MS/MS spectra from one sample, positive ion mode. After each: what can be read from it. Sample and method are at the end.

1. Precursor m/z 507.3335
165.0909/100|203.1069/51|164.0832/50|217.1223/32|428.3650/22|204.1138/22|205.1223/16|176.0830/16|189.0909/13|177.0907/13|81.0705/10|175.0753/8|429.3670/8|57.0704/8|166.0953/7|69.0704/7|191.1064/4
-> By mass alone: 81.0705 C6H9+, 69.0704 C5H9+, 57.0704 C4H9+. tR 596 s.

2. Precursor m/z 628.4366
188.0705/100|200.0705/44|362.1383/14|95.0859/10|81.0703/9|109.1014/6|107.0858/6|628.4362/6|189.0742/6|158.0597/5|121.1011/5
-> By mass alone: 109.1014 C8H13+, 107.0858 C8H11+, 95.0859 C7H11+, 81.0703 C6H9+. tR 606 s.

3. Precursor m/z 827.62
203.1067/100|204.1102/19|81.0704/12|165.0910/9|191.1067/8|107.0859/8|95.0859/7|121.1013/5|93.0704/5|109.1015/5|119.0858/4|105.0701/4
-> By mass alone: 107.0859 C8H11+, 95.0859 C7H11+, 93.0704 C7H9+, 81.0704 C6H9+. tR 608 s.

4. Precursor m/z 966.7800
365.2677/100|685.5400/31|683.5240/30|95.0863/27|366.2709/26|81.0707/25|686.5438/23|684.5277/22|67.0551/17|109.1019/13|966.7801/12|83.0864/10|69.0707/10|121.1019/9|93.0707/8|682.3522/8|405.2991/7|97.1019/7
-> Likely formula C59H106O8 ([M+Na]+, ion C59H106NaO8+). What was isolated is the M+1 isotope of that ion. tR 615 s.

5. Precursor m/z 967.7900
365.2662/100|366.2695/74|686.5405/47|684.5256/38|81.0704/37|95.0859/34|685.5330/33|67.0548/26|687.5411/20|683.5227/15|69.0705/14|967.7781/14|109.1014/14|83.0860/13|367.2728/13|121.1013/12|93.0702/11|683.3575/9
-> By mass alone: 109.1014 C8H13+, 95.0859 C7H11+, 93.0702 C7H9+, 83.0860 C6H11+, 81.0704 C6H9+, 69.0705 C5H9+, 67.0548 C5H7+. tR 620 s.

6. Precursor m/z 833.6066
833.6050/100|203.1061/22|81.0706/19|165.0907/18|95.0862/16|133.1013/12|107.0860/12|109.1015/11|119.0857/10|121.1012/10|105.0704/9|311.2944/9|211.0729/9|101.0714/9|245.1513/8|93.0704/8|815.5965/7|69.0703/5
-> By mass alone: 119.0857 C9H11+, 109.1015 C8H13+, 107.0860 C8H11+, 105.0704 C8H9+, 101.0714 C4H9N2O+, 95.0862 C7H11+, 93.0704 C7H9+, 69.0703 C5H9+. tR 623 s.

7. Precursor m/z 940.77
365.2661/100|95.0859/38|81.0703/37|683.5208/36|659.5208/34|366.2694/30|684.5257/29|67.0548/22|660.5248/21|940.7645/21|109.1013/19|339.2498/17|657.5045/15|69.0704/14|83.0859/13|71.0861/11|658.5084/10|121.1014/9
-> By mass alone: 109.1013 C8H13+, 95.0859 C7H11+, 83.0859 C6H11+, 81.0703 C6H9+, 71.0861 C5H11+, 69.0704 C5H9+, 67.0548 C5H7+. tR 625 s.

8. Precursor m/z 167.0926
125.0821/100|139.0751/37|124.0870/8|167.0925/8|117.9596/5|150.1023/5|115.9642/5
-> By mass alone: 125.0821 C5H9N4+, 124.0870 C6H10N3+. tR 626 s.

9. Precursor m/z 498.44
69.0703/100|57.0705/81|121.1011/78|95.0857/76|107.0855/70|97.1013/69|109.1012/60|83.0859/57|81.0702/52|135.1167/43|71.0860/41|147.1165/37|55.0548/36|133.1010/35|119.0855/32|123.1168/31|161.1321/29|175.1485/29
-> By mass alone: 119.0855 C9H11+, 109.1012 C8H13+, 107.0855 C8H11+, 97.1013 C7H13+, 95.0857 C7H11+, 83.0859 C6H11+, 81.0702 C6H9+, 71.0860 C5H11+, 69.0703 C5H9+, 57.0705 C4H9+, 55.0548 C4H7+. tR 628 s.

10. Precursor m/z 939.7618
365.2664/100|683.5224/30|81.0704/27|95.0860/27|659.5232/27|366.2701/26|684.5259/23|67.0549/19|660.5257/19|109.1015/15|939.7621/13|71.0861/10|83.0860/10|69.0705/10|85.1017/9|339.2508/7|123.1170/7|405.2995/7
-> By mass alone: 109.1015 C8H13+, 95.0860 C7H11+, 85.1017 C6H13+, 83.0860 C6H11+, 81.0704 C6H9+, 71.0861 C5H11+. tR 628 s.

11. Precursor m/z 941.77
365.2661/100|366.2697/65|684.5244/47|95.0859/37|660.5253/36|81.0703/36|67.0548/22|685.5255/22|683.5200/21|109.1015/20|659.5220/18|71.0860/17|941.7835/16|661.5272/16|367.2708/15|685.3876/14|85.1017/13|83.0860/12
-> Ion formula probably C57H104NaO8+. tR 629 s.

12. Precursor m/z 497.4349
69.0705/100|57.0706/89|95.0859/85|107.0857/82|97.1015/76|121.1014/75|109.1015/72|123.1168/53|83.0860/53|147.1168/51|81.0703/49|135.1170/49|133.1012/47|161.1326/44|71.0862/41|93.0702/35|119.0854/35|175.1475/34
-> By mass alone: 161.1326 C12H17+, 119.0854 C9H11+, 109.1015 C8H13+, 107.0857 C8H11+, 97.1015 C7H13+, 95.0859 C7H11+, 93.0702 C7H9+, 83.0860 C6H11+, 81.0703 C6H9+, 69.0705 C5H9+. tR 630 s.

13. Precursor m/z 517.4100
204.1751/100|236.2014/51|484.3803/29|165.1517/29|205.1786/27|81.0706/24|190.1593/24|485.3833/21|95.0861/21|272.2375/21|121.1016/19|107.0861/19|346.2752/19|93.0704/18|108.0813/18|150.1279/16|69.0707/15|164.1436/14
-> By mass alone: 164.1436 C11H18N+, 150.1279 C10H16N+, 108.0813 C7H10N+, 107.0861 C8H11+, 95.0861 C7H11+, 93.0704 C7H9+. tR 635 s.

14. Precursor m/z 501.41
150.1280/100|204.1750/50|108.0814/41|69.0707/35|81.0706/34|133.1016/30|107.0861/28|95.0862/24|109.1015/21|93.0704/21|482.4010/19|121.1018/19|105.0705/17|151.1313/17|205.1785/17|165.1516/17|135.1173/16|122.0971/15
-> By mass alone: 150.1280 C10H16N+, 122.0971 C8H12N+, 109.1015 C8H13+, 108.0814 C7H10N+, 107.0861 C8H11+, 105.0705 C8H9+, 95.0862 C7H11+, 93.0704 C7H9+. tR 636 s.

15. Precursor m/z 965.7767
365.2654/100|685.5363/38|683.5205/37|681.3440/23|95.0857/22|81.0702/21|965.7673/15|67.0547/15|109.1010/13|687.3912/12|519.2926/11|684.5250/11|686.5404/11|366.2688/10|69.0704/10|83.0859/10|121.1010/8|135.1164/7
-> By mass alone: 109.1010 C8H13+, 95.0857 C7H11+, 83.0859 C6H11+, 81.0702 C6H9+, 69.0704 C5H9+, 67.0547 C5H7+. tR 640 s.

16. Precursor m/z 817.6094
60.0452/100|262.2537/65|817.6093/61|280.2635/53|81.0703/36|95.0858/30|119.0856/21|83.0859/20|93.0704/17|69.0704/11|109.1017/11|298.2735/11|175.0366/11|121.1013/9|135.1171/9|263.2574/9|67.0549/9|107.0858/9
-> By mass alone: 119.0856 C9H11+, 109.1017 C8H13+, 107.0858 C8H11+, 95.0858 C7H11+, 93.0704 C7H9+, 83.0859 C6H11+, 81.0703 C6H9+, 69.0704 C5H9+, 67.0549 C5H7+. tR 655 s.

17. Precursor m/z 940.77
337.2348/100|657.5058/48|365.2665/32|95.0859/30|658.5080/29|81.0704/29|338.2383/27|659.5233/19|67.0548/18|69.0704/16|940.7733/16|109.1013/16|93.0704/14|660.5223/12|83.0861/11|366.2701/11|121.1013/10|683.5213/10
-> By mass alone: 109.1013 C8H13+, 95.0859 C7H11+, 93.0704 C7H9+, 83.0861 C6H11+, 81.0704 C6H9+, 69.0704 C5H9+, 67.0548 C5H7+. tR 660 s.

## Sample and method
Source: Euphorbiaceae
Mass spectrometer: Q-Exactive Plus
Preparation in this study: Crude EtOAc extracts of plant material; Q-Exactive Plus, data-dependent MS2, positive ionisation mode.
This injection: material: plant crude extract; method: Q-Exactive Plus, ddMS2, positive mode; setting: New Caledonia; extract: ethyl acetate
Title: New Caledonian Euphorbiaceae part1
Keywords: euphorbiaceae, new-caledonia
